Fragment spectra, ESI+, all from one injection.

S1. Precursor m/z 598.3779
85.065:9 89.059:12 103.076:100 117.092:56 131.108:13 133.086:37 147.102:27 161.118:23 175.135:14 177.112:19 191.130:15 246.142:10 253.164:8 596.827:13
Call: Fragments with one fitting formula: 131.108 C7H15O2+, 89.059 C4H9O2+. Formula candidates: C28H56NO12+ (89% of fragment height). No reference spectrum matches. tR 4.7 min.

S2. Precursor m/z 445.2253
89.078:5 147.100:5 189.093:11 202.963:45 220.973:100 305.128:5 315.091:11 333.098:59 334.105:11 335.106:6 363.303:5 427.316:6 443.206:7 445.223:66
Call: Fragments: 333.098 C12H22NaO7S+, 315.091 C12H20NaO6S+, 220.973 C4H6NaO7S+. Tentatively Docusate, CCCCC(CC)COC(=O)CC(C(=O)OCC(CC)CCCC)S(=O)(=O)O (C20H38O7S, [M+Na]+). Likely class: Fatty Acyls. Estimated probability 0.62. tR 6.2 min.
Ranked candidates for C20H38O7S [M+Na]+: Docusate, CCCCC(CC)COC(=O)CC(C(=O)OCC(CC)CCCC)S(=O)(=O)O 62%; CCC(C)CC(C)(C)OC(=O)CC(C(=O)OC(C)(C)CC(C)CC)S(=O)(=O)O 5%; CCCCCC(C)(C)OC(=O)CC(C(=O)OC(C)(C)CCCCC)S(=O)(=O)O 4%; CCCC(C)C(CC)OC(=O)CC(C(=O)OC(CC)C(C)CCC)S(=O)(=O)O 3%; other 26%

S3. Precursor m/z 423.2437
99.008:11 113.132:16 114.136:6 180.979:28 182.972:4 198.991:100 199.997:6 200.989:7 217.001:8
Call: Main product ions: 198.991 C4H7O7S+, 180.979 C4H5O6S+, 113.132 C8H17+, 99.008 C4H3O3+. Tentatively Docusate, CCCCC(CC)COC(=O)CC(C(=O)OCC(CC)CCCC)S(=O)(=O)O (C20H38O7S, [M+H]+). Estimated probability 0.64. tR 6.2 min.
Ranked candidates for C20H38O7S [M+H]+: Docusate, CCCCC(CC)COC(=O)CC(C(=O)OCC(CC)CCCC)S(=O)(=O)O 64%; CC(COC(=O)CC(C(=O)OCC(C)CC(C)(C)C)S(=O)(=O)O)CC(C)(C)C 4%; CC(C)CCCC(C)OC(=O)CC(C(=O)OC(C)CCCC(C)C)S(=O)(=O)O 4%; 1,4-dioctoxy-1,4-dioxobutane-2-sulfonic acid, CCCCCCCCOC(=O)CC(C(=O)OCCCCCCCC)S(=O)(=O)O 3%; 1,4-di(octan-3-yloxy)-1,4-dioxobutane-2-sulfonic acid, CCCCCC(CC)OC(=O)CC(C(=O)OC(CC)CCCCC)S(=O)(=O)O 3%; other 22%

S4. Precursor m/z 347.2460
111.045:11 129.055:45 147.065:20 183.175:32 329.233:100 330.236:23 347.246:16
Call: Mass differences fit H2O to 329.233. C18H35O6+; most likely C18H34O6 as [M+H]+. No structure assigned. A better scan would help confirm this. Estimated probability 0.76. tR 5.5 min.
Ranked candidates for C18H34O6 [M+H]+: Sorbitan monolaurate, CCCCCCCCCCCC(=O)OCC(O)C1OCC(O)C1O 35%; other 65%

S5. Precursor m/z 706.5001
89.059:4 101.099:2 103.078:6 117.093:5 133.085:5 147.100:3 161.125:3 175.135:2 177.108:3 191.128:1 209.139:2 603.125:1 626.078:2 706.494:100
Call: Fragments with one fitting formula: 117.093 C6H13O2+, 89.059 C4H9O2+. Often a marker: 89.059 (polyethylene glycol unit); isomers are possible. No formula scored well. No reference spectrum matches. tR 4.6 min.

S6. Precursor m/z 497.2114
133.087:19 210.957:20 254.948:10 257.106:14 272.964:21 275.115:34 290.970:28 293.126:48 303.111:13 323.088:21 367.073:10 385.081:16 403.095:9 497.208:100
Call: No formula scored well. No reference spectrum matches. tR 6.2 min.

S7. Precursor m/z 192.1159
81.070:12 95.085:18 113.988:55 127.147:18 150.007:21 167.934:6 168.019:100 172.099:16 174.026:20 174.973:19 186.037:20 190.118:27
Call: Fragments with one fitting formula: 127.147 C9H19+, 81.070 C6H9+. No formula scored well. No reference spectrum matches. tR 6.1 min.

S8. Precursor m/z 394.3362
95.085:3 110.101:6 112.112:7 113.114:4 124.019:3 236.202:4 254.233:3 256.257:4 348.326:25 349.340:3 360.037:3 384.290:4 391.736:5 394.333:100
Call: Tentative composition C24H44NO3+. A better scan would help confirm this. Estimated probability 0.81. tR 6.7 min.

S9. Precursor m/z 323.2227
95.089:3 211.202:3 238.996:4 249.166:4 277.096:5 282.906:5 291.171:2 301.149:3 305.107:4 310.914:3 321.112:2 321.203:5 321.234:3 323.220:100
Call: Tentative composition C17H32NaO4+. This ion alone may not settle the call. tR 6.1 min.

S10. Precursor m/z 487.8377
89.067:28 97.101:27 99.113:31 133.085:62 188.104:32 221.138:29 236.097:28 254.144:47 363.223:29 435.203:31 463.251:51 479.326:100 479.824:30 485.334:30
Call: Fragments with one fitting formula: 97.101 C7H13+. No formula scored well. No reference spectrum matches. tR 6.5 min.

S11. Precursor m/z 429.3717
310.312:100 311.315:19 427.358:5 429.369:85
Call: [M+H]+ of C24H48N2O4; a weak lead is CCCCCCCCCCCCCCCCCC(=O)NCCN(CCO)CC(=O)O or something close to it. Likely class: Carboxylic acids and derivatives. A better scan would help confirm this. Estimated probability 0.63. tR 6.3 min.
Ranked candidates for C24H48N2O4 [M+H]+: CCCCCCCCCCCCCCCCCC(=O)NCCN(CCO)CC(=O)O 63%; other 37%

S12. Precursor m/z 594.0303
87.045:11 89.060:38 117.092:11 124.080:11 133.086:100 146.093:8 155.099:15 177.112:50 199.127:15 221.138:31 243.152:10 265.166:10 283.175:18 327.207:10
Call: Fragments with one fitting formula: 89.060 C4H9O2+, 87.045 C4H7O2+. Often a marker: 89.060 (polyethylene glycol unit); isomers are possible. No formula scored well. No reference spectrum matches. tR 4.0 min.

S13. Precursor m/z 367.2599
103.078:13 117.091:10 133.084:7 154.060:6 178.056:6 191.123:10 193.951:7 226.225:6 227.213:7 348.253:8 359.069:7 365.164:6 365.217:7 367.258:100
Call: Tentative composition C18H36N2NaO4+. This ion alone may not settle the call. tR 4.6 min.

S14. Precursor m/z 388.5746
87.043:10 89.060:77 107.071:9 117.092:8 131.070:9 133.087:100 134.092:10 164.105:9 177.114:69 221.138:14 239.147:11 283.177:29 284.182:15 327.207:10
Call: Fragments with one fitting formula: 89.060 C4H9O2+, 87.043 C4H7O2+. Often a marker: 89.060 (polyethylene glycol unit); isomers are possible. No formula scored well. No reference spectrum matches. tR 3.6 min.

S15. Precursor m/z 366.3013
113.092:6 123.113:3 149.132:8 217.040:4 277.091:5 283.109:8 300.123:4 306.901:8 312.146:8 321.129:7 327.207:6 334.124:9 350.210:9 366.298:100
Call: The ion is C20H41NNaO3+. This ion alone may not settle the call. tR 6.5 min.

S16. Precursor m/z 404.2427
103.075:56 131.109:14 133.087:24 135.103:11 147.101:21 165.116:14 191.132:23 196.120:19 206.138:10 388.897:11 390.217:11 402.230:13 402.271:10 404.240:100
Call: Formula candidates: C23H34NO5+ (74% of fragment height). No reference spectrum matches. tR 4.4 min.

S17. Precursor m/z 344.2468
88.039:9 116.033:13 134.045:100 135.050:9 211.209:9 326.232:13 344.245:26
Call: Tentative composition C18H34NO5+. Estimated probability 0.73. tR 5.9 min.
Ranked candidates for C18H33NO5 [M+H]+: N-Myristoyl Aspartic acid, CCCCCCCCCCCCCC(=O)NC(CC(=O)O)C(=O)O 30%; 2-[carboxymethyl(tetradecanoyl)amino]acetic acid, CCCCCCCCCCCCCC(=O)N(CC(=O)O)CC(=O)O 4%; other 66%

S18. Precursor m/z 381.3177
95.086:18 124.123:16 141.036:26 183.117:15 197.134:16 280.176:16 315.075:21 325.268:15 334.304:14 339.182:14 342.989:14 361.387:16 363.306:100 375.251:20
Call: Mass differences fit H2O to 363.306. Formula candidates: C27H41O+ (35% of fragment height). Assuming C27H41O+: assigned ions: 363.306 C27H39+, 95.086 C7H11+. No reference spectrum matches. tR 6.4 min.

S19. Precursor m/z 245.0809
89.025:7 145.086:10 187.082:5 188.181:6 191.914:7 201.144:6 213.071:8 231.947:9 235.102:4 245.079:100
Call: Tentative composition C12H14NaO4+. This ion alone may not settle the call. tR 4.8 min.

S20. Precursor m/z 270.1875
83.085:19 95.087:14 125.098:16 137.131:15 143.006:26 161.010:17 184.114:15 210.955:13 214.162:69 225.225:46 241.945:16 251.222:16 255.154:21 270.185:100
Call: The ion is C18H24NO+. A better scan would help confirm this. Some main peaks are unassigned, so the spectrum may be mixed. tR 6.4 min.

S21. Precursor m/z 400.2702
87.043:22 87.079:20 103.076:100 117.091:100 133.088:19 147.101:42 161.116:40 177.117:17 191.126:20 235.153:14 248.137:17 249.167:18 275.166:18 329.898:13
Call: Fragments with one fitting formula: 87.043 C4H7O2+. No formula scored well. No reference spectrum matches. tR 4.4 min.

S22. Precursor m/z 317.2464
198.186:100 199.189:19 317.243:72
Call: [M+H]+ of C16H32N2O4, probably 2-[2-(decanoylamino)ethyl-(2-hydroxyethyl)amino]acetic acid, CCCCCCCCCC(=O)NCCN(CCO)CC(=O)O. Likely class: Carboxylic acids and derivatives. Estimated probability 0.77. tR 3.9 min.
Ranked candidates for C16H32N2O4 [M+H]+: 2-[2-(decanoylamino)ethyl-(2-hydroxyethyl)amino]acetic acid, CCCCCCCCCC(=O)NCCN(CCO)CC(=O)O 77%; other 23%

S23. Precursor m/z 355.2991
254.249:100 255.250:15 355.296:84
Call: Formula candidates: C20H39N2O3+ (71% of fragment height). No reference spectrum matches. tR 6.2 min.

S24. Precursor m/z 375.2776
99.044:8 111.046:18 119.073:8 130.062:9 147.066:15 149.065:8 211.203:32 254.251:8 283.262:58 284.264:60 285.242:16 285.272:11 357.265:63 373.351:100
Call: Mass differences fit H2O to 357.265. Fragments with one fitting formula: 111.046 C6H7O2+. No formula scored well. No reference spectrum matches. tR 6.2 min.

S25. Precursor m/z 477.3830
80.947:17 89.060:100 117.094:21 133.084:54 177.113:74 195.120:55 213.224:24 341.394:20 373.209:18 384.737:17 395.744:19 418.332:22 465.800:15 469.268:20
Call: Fragments with one fitting formula: 89.060 C4H9O2+. Often a marker: 89.060 (polyethylene glycol unit); isomers are possible. No formula scored well. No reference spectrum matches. tR 6.5 min.

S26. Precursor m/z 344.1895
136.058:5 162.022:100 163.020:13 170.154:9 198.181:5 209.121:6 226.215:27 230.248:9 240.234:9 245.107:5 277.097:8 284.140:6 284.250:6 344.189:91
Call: [M+Na]+ of C15H31NO4S; a weak lead is 2-[dodecanoyl(methyl)amino]ethanesulfonic acid, CCCCCCCCCCCC(=O)N(C)CCS(=O)(=O)O or something close to it. A better scan would help confirm this. Estimated probability 0.61. tR 5.0 min.
Ranked candidates for C15H31NO4S [M+Na]+: 2-[dodecanoyl(methyl)amino]ethanesulfonic acid, CCCCCCCCCCCC(=O)N(C)CCS(=O)(=O)O 61%; other 39%

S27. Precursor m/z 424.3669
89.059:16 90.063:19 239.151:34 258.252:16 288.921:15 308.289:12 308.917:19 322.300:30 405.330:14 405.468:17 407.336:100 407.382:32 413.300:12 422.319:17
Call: Tentative composition C22H50NO6+. A better scan would help confirm this. Some main peaks are unassigned, so the spectrum may be mixed. tR 6.7 min.

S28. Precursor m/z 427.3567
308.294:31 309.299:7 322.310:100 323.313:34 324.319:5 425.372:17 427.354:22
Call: Tentative composition C24H47N2O4+. A better scan would help confirm this. Estimated probability 0.67. tR 6.0 min.
Ranked candidates for C24H46N2O4 [M+H]+: CCCCCCCCC=CCCCCCCCC(=O)NCCN(CCO)CC(=O)O 41%; other 59%

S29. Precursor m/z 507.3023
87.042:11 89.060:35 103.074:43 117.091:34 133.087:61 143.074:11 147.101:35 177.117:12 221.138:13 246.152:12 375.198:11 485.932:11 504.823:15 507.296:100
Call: Fragments with one fitting formula: 89.060 C4H9O2+, 87.042 C4H7O2+. Often a marker: 89.060 (polyethylene glycol unit); isomers are possible. No formula scored well. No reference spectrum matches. tR 4.3 min.

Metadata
Source: Homo sapiens
Instrument: maXis
Preparation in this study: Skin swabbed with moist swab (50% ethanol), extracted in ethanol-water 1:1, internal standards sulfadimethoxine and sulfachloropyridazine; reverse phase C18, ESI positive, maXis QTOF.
Extract: ethanol-water 1:1
Material: facial skin swab
Clinical group: healthy
Method: C18 reverse phase, ESI positive, maXis
Dataset: Shiseido skin samples
MassIVE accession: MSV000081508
